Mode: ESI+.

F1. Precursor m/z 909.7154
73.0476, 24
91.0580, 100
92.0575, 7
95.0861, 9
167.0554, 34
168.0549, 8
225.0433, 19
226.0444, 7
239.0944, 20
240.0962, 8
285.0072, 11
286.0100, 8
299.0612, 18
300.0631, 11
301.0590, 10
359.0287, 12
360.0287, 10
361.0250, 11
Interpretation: Small ions: 95.0861 C7H11+. Observed at 1373 s.

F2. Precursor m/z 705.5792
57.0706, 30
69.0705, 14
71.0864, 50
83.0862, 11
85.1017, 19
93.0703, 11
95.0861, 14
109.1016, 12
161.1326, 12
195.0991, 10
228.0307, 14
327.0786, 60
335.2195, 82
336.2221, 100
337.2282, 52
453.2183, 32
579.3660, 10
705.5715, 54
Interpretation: Small ions: 109.1016 C8H13+, 95.0861 C7H11+, 93.0703 C7H9+, 85.1017 C6H13+, 83.0862 C6H11+, 69.0705 C5H9+. Observed at 1379 s.

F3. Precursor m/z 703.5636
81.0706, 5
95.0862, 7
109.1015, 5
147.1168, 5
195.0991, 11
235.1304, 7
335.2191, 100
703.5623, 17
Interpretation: Tentative composition C45H76NaO4+. Observed at 1383 s.

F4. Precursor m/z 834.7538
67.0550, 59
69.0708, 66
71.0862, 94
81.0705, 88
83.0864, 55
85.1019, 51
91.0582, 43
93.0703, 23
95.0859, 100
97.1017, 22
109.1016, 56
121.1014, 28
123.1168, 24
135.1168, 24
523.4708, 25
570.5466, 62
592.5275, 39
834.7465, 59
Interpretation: Small ions: 121.1014 C9H13+, 109.1016 C8H13+, 97.1017 C7H13+, 95.0859 C7H11+, 93.0703 C7H9+, 85.1019 C6H13+, 81.0705 C6H9+, 71.0862 C5H11+. Observed at 1386 s.

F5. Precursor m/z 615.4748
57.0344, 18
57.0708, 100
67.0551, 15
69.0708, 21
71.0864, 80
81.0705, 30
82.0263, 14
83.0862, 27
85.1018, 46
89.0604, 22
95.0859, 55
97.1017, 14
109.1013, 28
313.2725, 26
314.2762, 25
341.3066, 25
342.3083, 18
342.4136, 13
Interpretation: Small ions: 109.1013 C8H13+, 97.1017 C7H13+, 95.0859 C7H11+, 89.0604 C4H9O2+, 85.1018 C6H13+, 83.0862 C6H11+, 81.0705 C6H9+. Often a marker: 89.0604 (polyethylene glycol unit); isomers are possible. Observed at 1387 s.

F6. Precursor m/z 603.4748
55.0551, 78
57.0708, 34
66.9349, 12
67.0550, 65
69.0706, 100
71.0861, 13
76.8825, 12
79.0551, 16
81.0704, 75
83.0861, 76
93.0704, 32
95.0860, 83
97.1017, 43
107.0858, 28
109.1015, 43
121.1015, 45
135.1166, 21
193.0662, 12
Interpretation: Small ions: 121.1015 C9H13+, 109.1015 C8H13+, 107.0858 C8H11+, 97.1017 C7H13+, 95.0860 C7H11+, 93.0704 C7H9+, 83.0861 C6H11+, 81.0704 C6H9+, 71.0861 C5H11+, 69.0706 C5H9+. Observed at 1391 s.

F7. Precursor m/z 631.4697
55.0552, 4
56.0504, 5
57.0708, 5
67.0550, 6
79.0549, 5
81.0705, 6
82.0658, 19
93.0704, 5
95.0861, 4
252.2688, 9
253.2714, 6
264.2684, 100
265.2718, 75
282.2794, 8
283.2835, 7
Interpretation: Small ions: 82.0658 C5H8N+, 81.0705 C6H9+, 79.0549 C6H7+. Observed at 1396 s.

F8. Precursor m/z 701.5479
57.0708, 9 C4H9+
69.0709, 9 C5H9+
81.0706, 31 C6H9+
83.0863, 8 C6H11+
95.0861, 19 C7H11+
107.0867, 8 C8H11+
109.1019, 10 C8H13+
119.0860, 11 C9H11+
135.1169, 13 C10H15+
147.1171, 12 C11H15+
149.1320, 7
161.1326, 13 C12H17+
245.1143, 17
247.1307, 45 C13H20NaO3+
333.2036, 100
369.3467, 7
615.4830, 8
701.5454, 15 C45H74NaO4+ (precursor)
Interpretation: Tentative composition C45H74NaO4+. Observed at 1401 s.

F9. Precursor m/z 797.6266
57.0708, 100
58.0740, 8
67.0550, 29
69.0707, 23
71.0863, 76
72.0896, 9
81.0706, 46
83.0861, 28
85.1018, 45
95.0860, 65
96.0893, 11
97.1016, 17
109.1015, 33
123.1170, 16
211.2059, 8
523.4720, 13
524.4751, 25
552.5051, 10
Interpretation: Small ions: 123.1170 C9H15+, 109.1015 C8H13+, 97.1016 C7H13+, 95.0860 C7H11+, 85.1018 C6H13+, 83.0861 C6H11+, 81.0706 C6H9+. Observed at 1403 s.

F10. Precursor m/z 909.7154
67.0550, 38 C5H7+
69.0706, 31 C5H9+
71.0864, 13 C5H11+
79.0549, 17 C6H7+
81.0706, 38 C6H9+
83.0862, 21 C6H11+
93.0705, 21 C7H9+
95.0861, 41 C7H11+
97.1017, 14 C7H13+
107.0860, 15 C8H11+
109.1015, 21 C8H13+
121.1011, 17 C9H13+
135.1169, 12 C10H15+
247.1305, 34
335.2195, 25
539.3708, 12
567.4044, 18 C34H56NaO5+
821.6252, 100
Interpretation: Tentative composition C55H98NaO8+. Observed at 1411 s.

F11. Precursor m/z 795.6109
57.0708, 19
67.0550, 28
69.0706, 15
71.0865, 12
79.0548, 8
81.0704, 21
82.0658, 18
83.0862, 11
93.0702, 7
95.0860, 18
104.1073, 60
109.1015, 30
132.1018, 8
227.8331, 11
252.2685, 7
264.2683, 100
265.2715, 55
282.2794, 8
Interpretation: Small ions: 109.1015 C8H13+, 104.1073 C5H14NO+, 95.0860 C7H11+, 93.0702 C7H9+, 83.0862 C6H11+, 82.0658 C5H8N+, 81.0704 C6H9+, 79.0548 C6H7+, 69.0706 C5H9+. Often a marker: 104.1073 (choline); isomers are possible. Observed at 1415 s.

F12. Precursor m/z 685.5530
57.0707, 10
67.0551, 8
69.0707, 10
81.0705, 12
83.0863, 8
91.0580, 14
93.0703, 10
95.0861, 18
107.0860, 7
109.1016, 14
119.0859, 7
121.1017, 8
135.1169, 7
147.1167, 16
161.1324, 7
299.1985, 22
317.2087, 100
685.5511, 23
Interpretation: Tentative composition C45H74NaO3+. Observed at 1417 s.

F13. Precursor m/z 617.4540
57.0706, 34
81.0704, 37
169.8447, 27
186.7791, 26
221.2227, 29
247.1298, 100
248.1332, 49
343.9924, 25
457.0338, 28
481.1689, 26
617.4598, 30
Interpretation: Small ions: 81.0704 C6H9+, 57.0706 C4H9+. Observed at 1425 s.

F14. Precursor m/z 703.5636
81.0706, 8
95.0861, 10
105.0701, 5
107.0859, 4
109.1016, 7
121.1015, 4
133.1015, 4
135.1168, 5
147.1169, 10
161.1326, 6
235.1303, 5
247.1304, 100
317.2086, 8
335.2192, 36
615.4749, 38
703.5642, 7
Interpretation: Tentative composition C45H76NaO4+. Observed at 1426 s.

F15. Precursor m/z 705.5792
57.0708, 30 C4H9+
69.0706, 28 C5H9+
71.0863, 27 C5H11+
81.0704, 55 C6H9+
83.0863, 31 C6H11+
93.0704, 28 C7H9+
95.0861, 70 C7H11+
105.0703, 29 C8H9+
107.0859, 26 C8H11+
109.1015, 54 C8H13+
135.1169, 38 C10H15+
147.1169, 64 C11H15+
161.1327, 47 C12H17+
247.1305, 100
248.1337, 63
335.2194, 24
369.3507, 27
617.4802, 57
Interpretation: Tentative composition C45H78NaO4+. This ion alone may not settle the call. Observed at 1426 s.

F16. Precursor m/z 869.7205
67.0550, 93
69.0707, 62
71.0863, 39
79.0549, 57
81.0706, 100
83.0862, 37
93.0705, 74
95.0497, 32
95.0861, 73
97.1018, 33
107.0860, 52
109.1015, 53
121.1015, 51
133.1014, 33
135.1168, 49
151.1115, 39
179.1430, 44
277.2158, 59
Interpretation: Small ions: 133.1014 C10H13+, 121.1015 C9H13+, 109.1015 C8H13+, 107.0860 C8H11+, 97.1018 C7H13+, 95.0861 C7H11+, 95.0497 C6H7O+, 93.0705 C7H9+, 83.0862 C6H11+, 81.0706 C6H9+, 79.0549 C6H7+. Observed at 1432 s.

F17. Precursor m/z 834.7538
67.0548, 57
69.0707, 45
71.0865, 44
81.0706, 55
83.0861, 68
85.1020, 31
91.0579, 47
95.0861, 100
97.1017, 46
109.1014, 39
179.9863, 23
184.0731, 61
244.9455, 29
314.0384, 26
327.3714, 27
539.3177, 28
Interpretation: Small ions: 109.1014 C8H13+, 97.1017 C7H13+, 95.0861 C7H11+, 85.1020 C6H13+, 83.0861 C6H11+, 81.0706 C6H9+, 67.0548 C5H7+. Observed at 1438 s.

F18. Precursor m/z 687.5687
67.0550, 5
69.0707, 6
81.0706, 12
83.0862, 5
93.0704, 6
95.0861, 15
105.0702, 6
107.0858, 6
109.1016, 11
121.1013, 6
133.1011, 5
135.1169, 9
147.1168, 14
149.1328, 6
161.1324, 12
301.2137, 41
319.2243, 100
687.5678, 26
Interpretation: Tentative composition C45H76NaO3+. Observed at 1439 s.

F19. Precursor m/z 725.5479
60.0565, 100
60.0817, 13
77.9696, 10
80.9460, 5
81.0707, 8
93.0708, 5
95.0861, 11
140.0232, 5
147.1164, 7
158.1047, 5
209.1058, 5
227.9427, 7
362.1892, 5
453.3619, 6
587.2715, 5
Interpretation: Small ions: 95.0861 C7H11+, 81.0707 C6H9+. Observed at 1440 s.

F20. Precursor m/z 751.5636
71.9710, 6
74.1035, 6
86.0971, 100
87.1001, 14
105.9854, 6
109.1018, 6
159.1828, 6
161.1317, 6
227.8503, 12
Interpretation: Small ions: 109.1018 C8H13+, 86.0971 C5H12N+. Often a marker: 86.0971 (leucine or isoleucine immonium); isomers are possible. Observed at 1441 s.

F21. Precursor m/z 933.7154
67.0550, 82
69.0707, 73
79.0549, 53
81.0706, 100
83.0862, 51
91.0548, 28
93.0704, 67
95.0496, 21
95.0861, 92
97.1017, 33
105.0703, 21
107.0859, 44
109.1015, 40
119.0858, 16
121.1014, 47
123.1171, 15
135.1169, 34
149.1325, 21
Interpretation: Small ions: 123.1171 C9H15+, 121.1014 C9H13+, 119.0858 C9H11+, 109.1015 C8H13+, 107.0859 C8H11+, 105.0703 C8H9+, 97.1017 C7H13+, 95.0861 C7H11+, 95.0496 C6H7O+, 93.0704 C7H9+, 91.0548 C7H7+, 83.0862 C6H11+, 81.0706 C6H9+, 79.0549 C6H7+. Often a marker: 91.0548 (benzyl or tropylium); isomers are possible. Observed at 1451 s.

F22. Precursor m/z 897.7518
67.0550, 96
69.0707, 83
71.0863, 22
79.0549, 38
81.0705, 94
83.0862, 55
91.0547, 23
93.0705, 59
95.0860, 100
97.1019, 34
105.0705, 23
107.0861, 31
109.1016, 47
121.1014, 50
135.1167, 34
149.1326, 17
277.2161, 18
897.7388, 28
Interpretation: Small ions: 149.1326 C11H17+, 121.1014 C9H13+, 109.1016 C8H13+, 107.0861 C8H11+, 105.0705 C8H9+, 97.1019 C7H13+, 95.0860 C7H11+, 93.0705 C7H9+, 91.0547 C7H7+, 83.0862 C6H11+, 81.0705 C6H9+, 79.0549 C6H7+, 71.0863 C5H11+. Often a marker: 91.0547 (benzyl or tropylium); isomers are possible. Observed at 1455 s.

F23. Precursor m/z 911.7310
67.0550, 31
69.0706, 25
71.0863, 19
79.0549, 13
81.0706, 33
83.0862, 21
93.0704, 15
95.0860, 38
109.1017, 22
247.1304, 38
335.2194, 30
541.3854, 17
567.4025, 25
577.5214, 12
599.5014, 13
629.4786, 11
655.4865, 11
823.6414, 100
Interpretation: Small ions: 109.1017 C8H13+, 95.0860 C7H11+, 93.0704 C7H9+, 83.0862 C6H11+, 81.0706 C6H9+, 79.0549 C6H7+, 71.0863 C5H11+, 69.0706 C5H9+. Observed at 1455 s.

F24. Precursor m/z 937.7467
67.0550, 35 C5H7+
69.0707, 32 C5H9+
79.0549, 19 C6H7+
81.0706, 43 C6H9+
83.0861, 30 C6H11+
93.0703, 24 C7H9+
95.0860, 39 C7H11+
97.1017, 20 C7H13+
107.0860, 13 C8H11+
109.1014, 14 C8H13+
121.1013, 16 C9H13+
135.1167, 17 C10H15+
247.1301, 38
335.2196, 28
567.4023, 41
637.4801, 10
655.4901, 22
849.6573, 100
Interpretation: Tentative composition C57H102NaO8+. Observed at 1455 s.

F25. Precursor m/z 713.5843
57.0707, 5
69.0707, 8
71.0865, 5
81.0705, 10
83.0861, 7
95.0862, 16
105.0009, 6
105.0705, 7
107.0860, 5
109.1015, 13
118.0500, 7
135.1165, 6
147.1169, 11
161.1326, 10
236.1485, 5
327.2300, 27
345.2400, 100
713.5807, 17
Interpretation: Small ions: 118.0500 C4H8NO3+, 109.1015 C8H13+, 107.0860 C8H11+, 105.0705 C8H9+, 95.0862 C7H11+, 83.0861 C6H11+, 81.0705 C6H9+. Observed at 1457 s.

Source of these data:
Source: Homo sapiens
Acquired on: Q Exactive Plus
This injection: extract: MTBE/methanol; material: blood plasma
Study: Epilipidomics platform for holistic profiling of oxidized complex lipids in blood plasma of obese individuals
